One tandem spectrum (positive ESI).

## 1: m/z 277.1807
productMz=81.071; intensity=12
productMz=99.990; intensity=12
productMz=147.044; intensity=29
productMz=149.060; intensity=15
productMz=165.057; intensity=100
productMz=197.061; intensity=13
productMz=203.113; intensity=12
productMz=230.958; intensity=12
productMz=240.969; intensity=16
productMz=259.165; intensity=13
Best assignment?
Main product ions: 149.060 C9H9O2+, 147.044 C9H7O2+, 81.071 C6H9+. Best ion formula, uncertain: C17H25O3+. Some main peaks are unassigned, so the spectrum may be mixed. Retention time: 4.9 min.

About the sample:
Acquired on: maXis
Run type: blank
Project: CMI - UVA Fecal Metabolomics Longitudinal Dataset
